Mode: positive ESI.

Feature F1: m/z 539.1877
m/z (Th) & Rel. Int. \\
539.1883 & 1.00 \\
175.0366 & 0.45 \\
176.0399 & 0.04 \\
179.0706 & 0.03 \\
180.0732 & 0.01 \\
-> Best ion formula, uncertain: C27H32NaO10+. Observed at 2.2 min.
Peak assignments: 539.1883 C27H32NaO10+ precursor; 179.0706 C10H11O3+; 175.0366 C8H8NaO3+
Candidates for C27H32O10 [M+Na]+, with the chance of each: 0.29 COc1cc(C(O)C(CO)Oc2ccc(C(O)C(CO)c3ccc(O)c(OC)c3)cc2OC)ccc1O; 0.71 something else

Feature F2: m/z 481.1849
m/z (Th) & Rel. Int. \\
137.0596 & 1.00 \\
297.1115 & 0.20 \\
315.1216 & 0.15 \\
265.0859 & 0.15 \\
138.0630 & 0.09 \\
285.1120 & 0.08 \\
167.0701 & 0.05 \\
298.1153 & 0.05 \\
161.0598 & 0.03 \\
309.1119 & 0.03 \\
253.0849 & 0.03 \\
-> Best ion formula, uncertain: C27H29O8+. Observed at 2.2 min.
Peak assignments: 315.1216 C18H19O5+; 297.1115 C18H17O4+; 285.1120 C17H17O4+; 265.0859 C17H13O3+; 167.0701 C9H11O3+; 137.0596 C8H9O2+

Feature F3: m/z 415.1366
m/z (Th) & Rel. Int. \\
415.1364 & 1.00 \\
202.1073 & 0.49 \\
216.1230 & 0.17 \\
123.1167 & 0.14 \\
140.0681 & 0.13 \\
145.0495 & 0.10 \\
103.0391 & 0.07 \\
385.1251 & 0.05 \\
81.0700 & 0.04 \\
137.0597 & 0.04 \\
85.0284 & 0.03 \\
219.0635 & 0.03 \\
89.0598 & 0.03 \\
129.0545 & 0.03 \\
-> Best ion formula, uncertain: C20H24NaO8+. A better scan would help confirm this. Observed at 2.2 min.

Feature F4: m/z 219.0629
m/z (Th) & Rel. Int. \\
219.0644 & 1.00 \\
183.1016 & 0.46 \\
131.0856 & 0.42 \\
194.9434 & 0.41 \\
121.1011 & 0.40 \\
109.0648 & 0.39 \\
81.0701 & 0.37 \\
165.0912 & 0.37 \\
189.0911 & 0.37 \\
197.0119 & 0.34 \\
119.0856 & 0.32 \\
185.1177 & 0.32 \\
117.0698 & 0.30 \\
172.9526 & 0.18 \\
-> Composition C10H12NaO4+; not identified further. Another ion of the same compound would help confirm this. Observed at 2.2 min.

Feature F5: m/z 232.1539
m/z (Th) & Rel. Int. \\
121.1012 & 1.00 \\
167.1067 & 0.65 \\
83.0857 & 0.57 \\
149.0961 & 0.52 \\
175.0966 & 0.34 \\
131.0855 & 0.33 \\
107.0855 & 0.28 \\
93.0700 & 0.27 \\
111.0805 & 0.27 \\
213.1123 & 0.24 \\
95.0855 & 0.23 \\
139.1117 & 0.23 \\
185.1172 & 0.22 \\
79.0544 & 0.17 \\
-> C11H22NO4+; most likely C11H18O4 as [M+NH4]+. No structure assigned. Observed at 2.2 min.
Peak assignments: 185.1172 C10H17O3+; 175.0966 C8H15O4+; 167.1067 C10H15O2+; 149.0961 C10H13O+; 139.1117 C9H15O+; 131.0855 C10H11+; 121.1012 C9H13+; 111.0805 C7H11O+; 107.0855 C8H11+; 95.0855 C7H11+; 93.0700 C7H9+; 83.0857 C6H11+; 79.0544 C6H7+

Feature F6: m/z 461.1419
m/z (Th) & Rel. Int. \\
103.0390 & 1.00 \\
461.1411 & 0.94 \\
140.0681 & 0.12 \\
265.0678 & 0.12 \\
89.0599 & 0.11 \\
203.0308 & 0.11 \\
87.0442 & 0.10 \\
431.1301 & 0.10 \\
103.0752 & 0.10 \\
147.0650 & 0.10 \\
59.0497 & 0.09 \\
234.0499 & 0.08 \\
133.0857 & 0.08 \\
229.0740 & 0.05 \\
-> Best ion formula, uncertain: C21H26NaO10+. A better scan would help confirm this. Observed at 2.2 min.
Peak assignments: 461.1411 C21H26NaO10+ precursor; 431.1301 C20H24NaO9+; 265.0678 C11H14NaO6+; 203.0308 C9H8NaO4+; 147.0650 C6H11O4+; 133.0857 C6H13O3+; 103.0752 C5H11O2+; 103.0390 C4H7O3+; 89.0599 C4H9O2+; 87.0442 C4H7O2+; 59.0497 C3H7O+

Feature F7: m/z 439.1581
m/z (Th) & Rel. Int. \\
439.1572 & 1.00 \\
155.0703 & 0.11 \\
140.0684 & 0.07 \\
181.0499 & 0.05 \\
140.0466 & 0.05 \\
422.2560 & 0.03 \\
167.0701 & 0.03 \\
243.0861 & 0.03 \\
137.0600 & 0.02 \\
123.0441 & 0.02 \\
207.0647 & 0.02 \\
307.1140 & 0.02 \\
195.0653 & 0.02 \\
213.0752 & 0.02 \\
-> Best ion formula, uncertain: C21H27O10+. A better scan would help confirm this. Observed at 2.2 min.
Peak assignments: 439.1572 C21H27O10+ precursor; 243.0861 C11H15O6+; 213.0752 C10H13O5+; 207.0647 C11H11O4+; 195.0653 C10H11O4+; 181.0499 C9H9O4+; 167.0701 C9H11O3+; 155.0703 C8H11O3+; 140.0466 C7H8O3+•; 137.0600 C8H9O2+; 123.0441 C7H7O2+
Candidates for C21H26O10 [M+H]+, with the chance of each: 0.12 COc1cc(C(O)C(CO)Oc2c(OC)cc(C(=O)CO)cc2OC)cc(OC)c1O (in silico); 0.88 something else

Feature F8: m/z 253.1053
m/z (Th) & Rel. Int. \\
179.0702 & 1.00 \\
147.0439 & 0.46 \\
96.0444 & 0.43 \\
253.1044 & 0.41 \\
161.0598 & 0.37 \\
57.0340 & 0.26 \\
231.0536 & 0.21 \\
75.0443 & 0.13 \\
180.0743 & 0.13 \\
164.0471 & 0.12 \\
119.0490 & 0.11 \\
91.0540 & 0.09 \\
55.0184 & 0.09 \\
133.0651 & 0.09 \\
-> C13H17O5+; most likely C13H16O5 as [M+H]+. No structure assigned. Observed at 2.2 min.
Peak assignments: 253.1044 C13H17O5+ precursor; 179.0702 C10H11O3+; 164.0471 C9H8O3+•; 161.0598 C10H9O2+; 147.0439 C9H7O2+; 133.0651 C9H9O+; 119.0490 C8H7O+; 91.0540 C7H7+; 75.0443 C3H7O2+; 57.0340 C3H5O+; 55.0184 C3H3O+

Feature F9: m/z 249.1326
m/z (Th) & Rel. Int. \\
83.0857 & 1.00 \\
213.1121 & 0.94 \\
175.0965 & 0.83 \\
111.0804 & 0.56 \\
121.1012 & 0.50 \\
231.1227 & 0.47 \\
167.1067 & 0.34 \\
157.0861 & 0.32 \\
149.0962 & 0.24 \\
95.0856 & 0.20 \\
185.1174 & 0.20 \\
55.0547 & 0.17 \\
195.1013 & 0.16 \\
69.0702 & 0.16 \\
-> Tentatively the lipid MG 8:1;O2 (C11H20O6, [M+H]+). Observed at 2.2 min.
Peak assignments: 231.1227 C11H19O5+; 213.1121 C11H17O4+; 195.1013 C11H15O3+; 185.1174 C10H17O3+; 175.0965 C8H15O4+; 167.1067 C10H15O2+; 157.0861 C8H13O3+; 149.0962 C10H13O+; 121.1012 C9H13+; 111.0804 C7H11O+; 95.0856 C7H11+; 83.0857 C6H11+; 69.0702 C5H9+; 55.0547 C4H7+

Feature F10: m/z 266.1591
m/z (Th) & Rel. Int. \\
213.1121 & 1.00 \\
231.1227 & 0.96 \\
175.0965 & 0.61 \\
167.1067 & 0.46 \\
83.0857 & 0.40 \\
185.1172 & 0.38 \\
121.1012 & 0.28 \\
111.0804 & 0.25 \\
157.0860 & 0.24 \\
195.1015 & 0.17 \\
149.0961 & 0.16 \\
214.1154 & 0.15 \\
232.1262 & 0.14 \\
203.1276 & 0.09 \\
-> Tentatively the lipid MG 8:1;O2 (C11H20O6, [M+NH4]+). Observed at 2.2 min.
Peak assignments: 231.1227 C11H19O5+; 213.1121 C11H17O4+; 203.1276 C10H19O4+; 195.1015 C11H15O3+; 185.1172 C10H17O3+; 175.0965 C8H15O4+; 167.1067 C10H15O2+; 157.0860 C8H13O3+; 149.0961 C10H13O+; 121.1012 C9H13+; 111.0804 C7H11O+; 83.0857 C6H11+

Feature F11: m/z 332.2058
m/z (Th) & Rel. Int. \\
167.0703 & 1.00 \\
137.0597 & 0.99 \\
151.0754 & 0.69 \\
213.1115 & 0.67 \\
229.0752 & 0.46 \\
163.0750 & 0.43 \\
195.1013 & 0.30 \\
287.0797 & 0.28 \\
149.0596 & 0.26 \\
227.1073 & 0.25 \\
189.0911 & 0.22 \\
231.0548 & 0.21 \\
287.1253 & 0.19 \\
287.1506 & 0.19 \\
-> Best ion formula, uncertain: C16H30NO6+. This spectrum alone may not be enough to confirm it. Observed at 2.3 min.
Peak assignments: 287.1506 C14H23O6+; 213.1115 C11H17O4+; 167.0703 C9H11O3+; 163.0750 C10H11O2+; 151.0754 C9H11O2+; 149.0596 C9H9O2+; 137.0597 C8H9O2+

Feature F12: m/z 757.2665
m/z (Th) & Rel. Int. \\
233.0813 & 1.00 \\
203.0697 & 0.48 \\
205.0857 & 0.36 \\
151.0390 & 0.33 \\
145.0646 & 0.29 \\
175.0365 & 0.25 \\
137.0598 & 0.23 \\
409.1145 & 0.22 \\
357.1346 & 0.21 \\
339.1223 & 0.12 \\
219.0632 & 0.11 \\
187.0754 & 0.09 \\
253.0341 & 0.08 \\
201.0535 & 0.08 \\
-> Candidate ion formulas, none certain: C36H46NaO16+ 0.19. Observed at 2.3 min.

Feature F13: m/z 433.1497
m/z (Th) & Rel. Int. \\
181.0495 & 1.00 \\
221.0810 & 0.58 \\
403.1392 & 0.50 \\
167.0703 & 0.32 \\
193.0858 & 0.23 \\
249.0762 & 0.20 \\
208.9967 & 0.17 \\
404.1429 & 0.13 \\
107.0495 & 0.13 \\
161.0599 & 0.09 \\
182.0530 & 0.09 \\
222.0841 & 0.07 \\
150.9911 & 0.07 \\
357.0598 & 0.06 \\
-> C22H25O9+; most likely C22H24O9 as [M+H]+. No structure assigned. Observed at 2.3 min.
Peak assignments: 403.1392 C21H23O8+; 249.0762 C13H13O5+; 221.0810 C12H13O4+; 193.0858 C11H13O3+; 181.0495 C9H9O4+; 167.0703 C9H11O3+; 161.0599 C10H9O2+; 107.0495 C7H7O+
Candidates for C22H24O9 [M+H]+, with the chance of each: 0.18 C=C(C(=O)c1cc(OC)c(O)c(OC)c1)C(CO)C(=O)c1cc(OC)c(O)c(OC)c1; 0.09 COc1cc(C2OC(=O)C3C(c4cc(OC)c(O)c(OC)c4)OCC23)cc(OC)c1O (in silico); 0.73 something else

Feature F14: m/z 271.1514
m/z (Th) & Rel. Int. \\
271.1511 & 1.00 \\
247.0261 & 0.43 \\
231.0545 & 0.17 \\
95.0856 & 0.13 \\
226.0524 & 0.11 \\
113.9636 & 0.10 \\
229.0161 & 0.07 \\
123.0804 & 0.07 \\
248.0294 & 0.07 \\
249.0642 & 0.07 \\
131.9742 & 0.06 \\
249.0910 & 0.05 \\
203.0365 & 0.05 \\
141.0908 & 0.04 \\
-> By mass alone: 95.0856 C7H11+. Observed at 2.3 min.

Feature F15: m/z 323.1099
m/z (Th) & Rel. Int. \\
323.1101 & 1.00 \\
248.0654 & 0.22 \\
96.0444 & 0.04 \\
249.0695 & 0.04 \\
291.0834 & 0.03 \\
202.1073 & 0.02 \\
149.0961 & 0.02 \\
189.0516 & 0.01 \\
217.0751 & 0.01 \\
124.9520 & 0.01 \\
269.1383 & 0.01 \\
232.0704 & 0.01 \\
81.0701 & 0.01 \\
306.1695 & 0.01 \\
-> Best ion formula, uncertain: C14H20NaO7+. Observed at 2.3 min.
Peak assignments: 323.1101 C14H20NaO7+ precursor; 291.0834 C13H16NaO6+; 248.0654 C11H13NaO5+•; 189.0516 C9H10NaO3+; 149.0961 C10H13O+; 81.0701 C6H9+

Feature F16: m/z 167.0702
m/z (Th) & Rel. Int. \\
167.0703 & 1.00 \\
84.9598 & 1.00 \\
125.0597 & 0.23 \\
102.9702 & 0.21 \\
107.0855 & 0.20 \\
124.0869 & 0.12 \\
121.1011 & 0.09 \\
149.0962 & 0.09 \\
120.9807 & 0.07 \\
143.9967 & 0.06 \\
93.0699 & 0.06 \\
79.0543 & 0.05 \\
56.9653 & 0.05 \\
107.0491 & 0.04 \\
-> C9H11O3+; most likely C9H10O3 as [M+H]+. No structure assigned. Observed at 2.3 min.

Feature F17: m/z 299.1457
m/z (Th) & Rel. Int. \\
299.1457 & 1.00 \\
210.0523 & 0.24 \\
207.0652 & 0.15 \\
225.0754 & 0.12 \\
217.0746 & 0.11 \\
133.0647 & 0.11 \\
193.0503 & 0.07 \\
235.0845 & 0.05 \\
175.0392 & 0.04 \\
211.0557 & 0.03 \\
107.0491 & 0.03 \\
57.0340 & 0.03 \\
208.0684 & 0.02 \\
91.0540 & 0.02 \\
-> By mass alone: 91.0540 C7H7+, 57.0340 C3H5O+. Observed at 2.3 min.

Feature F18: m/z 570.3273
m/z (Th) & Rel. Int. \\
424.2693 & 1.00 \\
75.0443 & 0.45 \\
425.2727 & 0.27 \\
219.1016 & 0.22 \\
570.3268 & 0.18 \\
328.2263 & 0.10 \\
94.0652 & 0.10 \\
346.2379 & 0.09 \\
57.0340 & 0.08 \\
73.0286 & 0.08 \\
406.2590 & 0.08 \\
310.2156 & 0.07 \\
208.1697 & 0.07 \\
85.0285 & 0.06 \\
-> C29H48NO10+; most likely C29H47NO10 as [M+H]+. No structure assigned. Observed at 2.3 min.
Peak assignments: 570.3268 C29H48NO10+ precursor; 424.2693 C23H38NO6+; 406.2590 C23H36NO5+; 346.2379 C21H32NO3+; 328.2263 C21H30NO2+; 310.2156 C21H28NO+; 219.1016 C13H15O3+; 208.1697 C13H22NO+; 94.0652 C6H8N+; 85.0285 C4H5O2+; 75.0443 C3H7O2+; 73.0286 C3H5O2+; 57.0340 C3H5O+

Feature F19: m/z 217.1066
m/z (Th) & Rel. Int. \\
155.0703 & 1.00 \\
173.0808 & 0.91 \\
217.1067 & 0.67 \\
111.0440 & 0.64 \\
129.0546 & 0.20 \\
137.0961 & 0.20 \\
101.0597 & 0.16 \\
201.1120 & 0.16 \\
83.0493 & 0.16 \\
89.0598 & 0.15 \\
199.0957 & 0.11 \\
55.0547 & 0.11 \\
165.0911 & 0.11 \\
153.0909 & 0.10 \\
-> Tentatively Lactone G (AA-DEG), O=C1CCCCC(=O)OCCOCCO1 (C10H16O5, [M+H]+). Observed at 2.4 min.
Peak assignments: 217.1067 C10H17O5+ precursor; 199.0957 C10H15O4+; 173.0808 C8H13O4+; 155.0703 C8H11O3+; 153.0909 C9H13O2+; 137.0961 C9H13O+; 129.0546 C6H9O3+; 111.0440 C6H7O2+; 101.0597 C5H9O2+; 89.0598 C4H9O2+; 83.0493 C5H7O+; 55.0547 C4H7+
Candidates for C10H16O5 [M+H]+, with the chance of each: 0.60 Lactone G (AA-DEG), O=C1CCCCC(=O)OCCOCCO1; 0.40 something else

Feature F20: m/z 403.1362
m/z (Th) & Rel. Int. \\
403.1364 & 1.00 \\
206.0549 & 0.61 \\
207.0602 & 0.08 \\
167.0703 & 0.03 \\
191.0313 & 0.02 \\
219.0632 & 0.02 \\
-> Tentatively COc1cc(C(O)C(CO)Oc2c(OC)cc(CO)cc2OC)ccc1O (C19H24O8, [M+Na]+). Likely class: Dibenzylbutane lignans. Observed at 2.4 min.
Peak assignments: 403.1364 C19H24NaO8+ precursor; 206.0549 C9H11NaO4+•; 191.0313 C8H8NaO4+; 167.0703 C9H11O3+
Candidates for C19H24O8 [M+Na]+, with the chance of each: 0.57 COc1cc(C(O)C(CO)Oc2c(OC)cc(CO)cc2OC)ccc1O; 0.43 something else

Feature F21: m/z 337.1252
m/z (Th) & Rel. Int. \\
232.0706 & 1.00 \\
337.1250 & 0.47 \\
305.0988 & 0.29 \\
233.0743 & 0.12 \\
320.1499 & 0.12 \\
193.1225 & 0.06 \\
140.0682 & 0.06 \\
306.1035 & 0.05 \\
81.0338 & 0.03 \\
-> Best ion formula, uncertain: C15H22NaO7+. Observed at 2.4 min.
Peak assignments: 337.1250 C15H22NaO7+ precursor; 305.0988 C14H18NaO6+; 232.0706 C11H13NaO4+•; 193.1225 C12H17O2+
Candidates for C15H22O7 [M+Na]+, with the chance of each: 0.11 COc1cc(C=CCO)cc(OC)c1OC(CO)C(O)CO (in silico); 0.89 something else

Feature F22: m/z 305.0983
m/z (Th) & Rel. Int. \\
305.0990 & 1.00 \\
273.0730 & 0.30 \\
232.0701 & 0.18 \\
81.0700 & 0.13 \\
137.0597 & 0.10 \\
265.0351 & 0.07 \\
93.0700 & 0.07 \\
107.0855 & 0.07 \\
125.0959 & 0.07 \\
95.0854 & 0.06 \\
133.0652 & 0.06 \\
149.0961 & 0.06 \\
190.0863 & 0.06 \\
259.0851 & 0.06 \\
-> Best ion formula, uncertain: C14H18NaO6+. Observed at 2.4 min.
Peak assignments: 305.0990 C14H18NaO6+ precursor; 273.0730 C13H14NaO5+; 232.0701 C11H13NaO4+•; 149.0961 C10H13O+; 137.0597 C8H9O2+; 133.0652 C9H9O+; 125.0959 C8H13O+; 107.0855 C8H11+; 95.0854 C7H11+; 93.0700 C7H9+; 81.0700 C6H9+

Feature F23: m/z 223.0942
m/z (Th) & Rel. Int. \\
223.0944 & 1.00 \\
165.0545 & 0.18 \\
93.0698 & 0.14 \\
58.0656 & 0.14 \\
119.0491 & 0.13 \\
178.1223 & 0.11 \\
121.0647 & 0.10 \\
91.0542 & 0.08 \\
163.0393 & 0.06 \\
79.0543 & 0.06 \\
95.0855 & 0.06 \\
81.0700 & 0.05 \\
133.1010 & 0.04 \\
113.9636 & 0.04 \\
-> C10H16NaO4+; most likely C10H16O4 as [M+Na]+. No structure assigned. Observed at 2.4 min.
Peak assignments: 223.0944 C10H16NaO4+ precursor; 121.0647 C8H9O+; 119.0491 C8H7O+; 95.0855 C7H11+; 93.0698 C7H9+; 91.0542 C7H7+; 81.0700 C6H9+; 79.0543 C6H7+
Candidates for C10H16O4 [M+Na]+, with the chance of each: 0.15 Camphoric acid, CC1(C(=O)O)CCC(C(=O)O)C1(C)C; 0.85 something else

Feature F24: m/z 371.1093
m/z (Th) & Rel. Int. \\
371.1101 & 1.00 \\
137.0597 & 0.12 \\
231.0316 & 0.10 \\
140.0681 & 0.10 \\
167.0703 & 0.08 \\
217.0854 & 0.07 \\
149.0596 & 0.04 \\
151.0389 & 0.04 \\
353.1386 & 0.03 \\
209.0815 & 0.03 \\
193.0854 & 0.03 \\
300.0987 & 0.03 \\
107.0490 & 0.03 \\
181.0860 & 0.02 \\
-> Best ion formula, uncertain: C18H20NaO7+. Observed at 2.4 min.
Peak assignments: 371.1101 C18H20NaO7+ precursor; 217.0854 C13H13O3+; 209.0815 C11H13O4+; 193.0854 C11H13O3+; 181.0860 C10H13O3+; 167.0703 C9H11O3+; 151.0389 C8H7O3+; 149.0596 C9H9O2+; 137.0597 C8H9O2+; 107.0490 C7H7O+

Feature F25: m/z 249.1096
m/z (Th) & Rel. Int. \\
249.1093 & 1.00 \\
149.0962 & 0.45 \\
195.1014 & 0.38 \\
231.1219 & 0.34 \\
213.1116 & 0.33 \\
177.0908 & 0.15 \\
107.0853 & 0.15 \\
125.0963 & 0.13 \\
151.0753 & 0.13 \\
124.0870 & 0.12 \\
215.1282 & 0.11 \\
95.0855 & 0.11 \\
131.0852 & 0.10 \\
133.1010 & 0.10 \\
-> Best ion formula, uncertain: C12H18NaO4+. Observed at 2.4 min.
Peak assignments: 249.1093 C12H18NaO4+ precursor; 213.1116 C11H17O4+; 195.1014 C11H15O3+; 177.0908 C11H13O2+; 151.0753 C9H11O2+; 149.0962 C10H13O+; 133.1010 C10H13+; 131.0852 C10H11+; 125.0963 C8H13O+; 107.0853 C8H11+; 95.0855 C7H11+

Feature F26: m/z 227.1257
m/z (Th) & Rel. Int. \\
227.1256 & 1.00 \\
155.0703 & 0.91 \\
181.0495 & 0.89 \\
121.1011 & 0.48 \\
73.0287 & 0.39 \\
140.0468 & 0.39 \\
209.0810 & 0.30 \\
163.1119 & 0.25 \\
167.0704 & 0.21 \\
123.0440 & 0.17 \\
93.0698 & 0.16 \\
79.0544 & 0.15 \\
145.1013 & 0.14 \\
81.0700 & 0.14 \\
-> By mass alone: 73.0287 C3H5O2+. Observed at 2.4 min.

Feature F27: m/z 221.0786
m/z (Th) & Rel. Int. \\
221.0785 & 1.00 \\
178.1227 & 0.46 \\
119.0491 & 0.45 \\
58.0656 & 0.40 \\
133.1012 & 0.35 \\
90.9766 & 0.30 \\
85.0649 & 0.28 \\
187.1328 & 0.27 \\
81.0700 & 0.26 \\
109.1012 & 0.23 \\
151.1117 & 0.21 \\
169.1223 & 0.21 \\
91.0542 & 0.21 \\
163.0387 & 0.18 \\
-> Composition C10H14NaO4+; not identified further. Another ion of the same compound would help confirm this. Observed at 2.4 min.

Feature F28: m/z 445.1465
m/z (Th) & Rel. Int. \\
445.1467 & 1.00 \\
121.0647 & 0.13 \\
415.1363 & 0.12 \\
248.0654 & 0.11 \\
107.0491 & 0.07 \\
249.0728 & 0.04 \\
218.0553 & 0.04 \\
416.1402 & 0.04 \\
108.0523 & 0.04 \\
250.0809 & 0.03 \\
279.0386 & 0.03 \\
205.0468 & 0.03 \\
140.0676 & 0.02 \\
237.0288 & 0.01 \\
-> C21H26NaO9+; most likely C21H26O9 as [M+Na]+. No structure assigned. A better scan would help confirm this. Observed at 2.4 min.
Peak assignments: 445.1467 C21H26NaO9+ precursor; 415.1363 C20H24NaO8+; 250.0809 C11H15NaO5+•; 249.0728 C11H14NaO5+; 248.0654 C11H13NaO5+•; 218.0553 C10H11NaO4+•; 205.0468 C9H10NaO4+; 121.0647 C8H9O+; 107.0491 C7H7O+
Candidates for C21H26O9 [M+Na]+, with the chance of each: 0.09 COc1cc(C(=O)C(CO)Oc2c(OC)cc(CC(O)CO)cc2OC)ccc1O (in silico); 0.04 COc1cc(C(=O)C(CO)Oc2c(OC)cc(C(O)CCO)cc2OC)ccc1O (in silico); 0.87 something else

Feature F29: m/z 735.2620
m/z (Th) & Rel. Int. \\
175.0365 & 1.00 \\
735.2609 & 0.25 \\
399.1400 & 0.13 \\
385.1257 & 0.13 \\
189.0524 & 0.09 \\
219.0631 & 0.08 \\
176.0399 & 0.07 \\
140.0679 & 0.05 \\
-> Best ion formula, uncertain: C37H44NaO14+. Observed at 2.4 min.
Peak assignments: 735.2609 C37H44NaO14+ precursor; 219.0631 C10H12NaO4+; 189.0524 C9H10NaO3+; 175.0365 C8H8NaO3+
Candidates for C37H44O14 [M+Na]+, with the chance of each: 0.13 COc1cc(C(O)C(CO)Oc2ccc(C(O)C(CO)Oc3ccc(C(O)C(CO)c4ccc(O)c(OC)c4)cc3OC)cc2OC)ccc1O; 0.87 something else

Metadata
Species: Mus musculus
Mass spectrometer: Q Exactive
Study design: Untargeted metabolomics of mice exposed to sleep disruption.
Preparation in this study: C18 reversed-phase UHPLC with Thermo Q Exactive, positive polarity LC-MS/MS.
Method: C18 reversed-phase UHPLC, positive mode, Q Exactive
Treatment: sleep disruption (group not specified)
Strain: C57BL/6N
Dataset: ONR MouseStudy
